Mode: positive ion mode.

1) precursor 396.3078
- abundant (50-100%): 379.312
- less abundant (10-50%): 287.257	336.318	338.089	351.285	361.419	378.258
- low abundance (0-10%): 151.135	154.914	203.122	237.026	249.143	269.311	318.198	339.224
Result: Tentative composition C23H42NO4+. Much of the strong signal is not assigned to this ion. RT 20.8 min.

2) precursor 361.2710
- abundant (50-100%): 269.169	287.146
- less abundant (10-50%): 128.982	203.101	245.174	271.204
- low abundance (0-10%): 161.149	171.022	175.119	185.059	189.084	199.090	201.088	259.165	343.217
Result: The ion is C23H37O3+. A better scan would help confirm this. Much of the strong signal is not assigned to this ion. RT 20.9 min.

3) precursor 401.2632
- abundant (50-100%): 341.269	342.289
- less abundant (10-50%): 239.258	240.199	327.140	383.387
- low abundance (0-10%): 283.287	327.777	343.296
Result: Tentative composition C23H38NaO4+. This ion alone may not settle the call. RT 20.9 min.

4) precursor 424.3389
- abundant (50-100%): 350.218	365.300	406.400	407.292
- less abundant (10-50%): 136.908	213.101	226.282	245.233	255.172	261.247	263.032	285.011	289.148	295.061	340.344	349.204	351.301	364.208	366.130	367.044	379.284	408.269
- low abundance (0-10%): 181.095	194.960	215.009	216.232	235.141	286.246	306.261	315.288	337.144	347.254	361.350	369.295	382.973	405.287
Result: Tentative composition C25H46NO4+. Much of the strong signal is not assigned to this ion. RT 20.9 min.

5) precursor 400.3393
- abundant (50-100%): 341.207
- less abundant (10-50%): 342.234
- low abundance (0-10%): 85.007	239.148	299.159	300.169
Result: Tentative composition C23H46NO4+. Much of the strong signal is not assigned to this ion. RT 20.9 min.

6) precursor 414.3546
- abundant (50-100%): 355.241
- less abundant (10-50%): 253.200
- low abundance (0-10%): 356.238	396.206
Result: Tentative composition C24H48NO4+. Much of the strong signal is not assigned to this ion. RT 21.0 min.

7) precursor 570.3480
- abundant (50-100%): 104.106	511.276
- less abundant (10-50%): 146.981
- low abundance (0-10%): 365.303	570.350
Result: Tentatively the lipid LPC 20:2 (C28H54NO7P, [M+Na]+). (p = 0.54). RT 21.0 min.
Annotated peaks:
104.106: C5H14NO+
146.981: C2H5NaO4P+
365.303: C23H41O3+
511.276: C25H45NaO7P+ (loss of C3H9N)
570.350: C28H54NNaO7P+ (precursor)

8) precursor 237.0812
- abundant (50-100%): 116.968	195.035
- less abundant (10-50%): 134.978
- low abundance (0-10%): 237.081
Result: Probably not a sample metabolite as such: calcium adduct ion, CaC8H21O3S+. (p = 0.93). RT 21.1 min.

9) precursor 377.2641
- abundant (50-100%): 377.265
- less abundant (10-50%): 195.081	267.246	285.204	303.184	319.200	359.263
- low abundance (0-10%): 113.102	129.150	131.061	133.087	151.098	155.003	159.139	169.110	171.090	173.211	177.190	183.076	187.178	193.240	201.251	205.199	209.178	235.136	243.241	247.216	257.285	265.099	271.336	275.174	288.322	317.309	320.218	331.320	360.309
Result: The ion is C21H38NaO4+. This ion alone may not settle the call. RT 21.2 min.

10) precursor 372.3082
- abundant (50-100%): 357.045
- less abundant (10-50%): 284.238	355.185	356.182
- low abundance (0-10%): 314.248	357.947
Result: Tentative composition C21H42NO4+. Much of the strong signal is not assigned to this ion. RT 21.3 min.

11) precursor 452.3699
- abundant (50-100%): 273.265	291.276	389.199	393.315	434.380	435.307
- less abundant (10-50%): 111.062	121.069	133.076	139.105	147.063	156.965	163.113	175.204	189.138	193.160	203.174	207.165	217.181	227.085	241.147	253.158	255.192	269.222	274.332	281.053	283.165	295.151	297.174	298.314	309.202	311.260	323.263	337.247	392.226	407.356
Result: Tentative composition C27H50NO4+. A better scan would help confirm this. RT 21.5 min.

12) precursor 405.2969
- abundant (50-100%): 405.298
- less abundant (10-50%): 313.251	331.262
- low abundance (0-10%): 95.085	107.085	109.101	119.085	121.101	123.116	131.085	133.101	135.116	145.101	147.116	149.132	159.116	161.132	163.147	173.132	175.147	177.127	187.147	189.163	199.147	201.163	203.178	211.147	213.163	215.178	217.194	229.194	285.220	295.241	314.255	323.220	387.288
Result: C25H41O4+; most likely C25H40O4 as [M+H]+. No structure assigned. Likely class: Glycerolipids. (p = 0.88). RT 21.6 min.
Annotated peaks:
95.085: C7H11+
107.085: C8H11+
109.101: C8H13+
119.085: C9H11+
121.101: C9H13+
123.116: C9H15+
131.085: C10H11+
133.101: C10H13+
135.116: C10H15+
145.101: C11H13+
147.116: C11H15+
149.132: C11H17+
159.116: C12H15+
161.132: C12H17+
163.147: C12H19+
173.132: C13H17+
175.147: C13H19+
177.127: C12H17O+
187.147: C14H19+
189.163: C14H21+
199.147: C15H19+
201.163: C15H21+
203.178: C15H23+
211.147: C16H19+
213.163: C16H21+
215.178: C16H23+
217.194: C16H25+
229.194: C17H25+
285.220: C20H29O+
295.241: C22H31+
313.251: C22H33O+ (loss of C3H8O3)
323.220: C19H31O4+ (loss of C6H10)
331.262: C22H35O2+ (loss of C3H6O2)
387.288: C25H39O3+ (loss of H2O)
405.298: C25H41O4+ (precursor)

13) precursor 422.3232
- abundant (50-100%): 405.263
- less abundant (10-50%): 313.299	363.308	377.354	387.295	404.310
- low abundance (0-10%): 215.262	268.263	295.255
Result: Tentative composition C25H44NO4+. Much of the strong signal is not assigned to this ion. RT 21.6 min.

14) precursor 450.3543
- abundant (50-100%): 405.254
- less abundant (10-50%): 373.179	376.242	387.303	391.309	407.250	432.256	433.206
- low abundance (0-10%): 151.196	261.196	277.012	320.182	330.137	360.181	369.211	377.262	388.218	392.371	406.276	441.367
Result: Tentative composition C27H48NO4+. A better scan would help confirm this. Much of the strong signal is not assigned to this ion. RT 21.7 min.

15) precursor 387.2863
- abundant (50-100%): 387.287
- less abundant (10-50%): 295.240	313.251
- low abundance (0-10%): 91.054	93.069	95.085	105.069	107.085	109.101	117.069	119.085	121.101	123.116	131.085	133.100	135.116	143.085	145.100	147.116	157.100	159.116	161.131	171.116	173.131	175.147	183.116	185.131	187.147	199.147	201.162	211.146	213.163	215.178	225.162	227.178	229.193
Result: Tentatively the lipid MG 22:5 (C25H40O4, [M+H-H2O]+). (p = 0.53). RT 21.7 min.
Annotated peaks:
91.054: C7H7+
93.069: C7H9+
95.085: C7H11+
105.069: C8H9+
107.085: C8H11+
109.101: C8H13+
117.069: C9H9+
119.085: C9H11+
121.101: C9H13+
123.116: C9H15+
131.085: C10H11+
133.100: C10H13+
135.116: C10H15+
143.085: C11H11+
145.100: C11H13+
147.116: C11H15+
157.100: C12H13+
159.116: C12H15+
161.131: C12H17+
171.116: C13H15+
173.131: C13H17+
175.147: C13H19+
183.116: C14H15+
185.131: C14H17+
187.147: C14H19+
199.147: C15H19+
201.162: C15H21+
211.146: C16H19+
213.163: C16H21+
215.178: C16H23+
225.162: C17H21+
227.178: C17H23+
229.193: C17H25+
295.240: C22H31+ (loss of C3H8O3)
313.251: C22H33O+ (loss of C3H6O2)
387.287: C25H39O3+ (precursor)

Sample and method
Organism: Mus musculus
Study design: Lipidomics of mouse lungs during normal postnatal development, comparing post-natal day 7, day 14 and adult animals. Lipid fractions from a modified Folch extraction were analysed by LC-MS/MS.
Strain: C57BL/6J
Method: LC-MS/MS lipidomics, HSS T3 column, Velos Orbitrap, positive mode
Material: lung
Study: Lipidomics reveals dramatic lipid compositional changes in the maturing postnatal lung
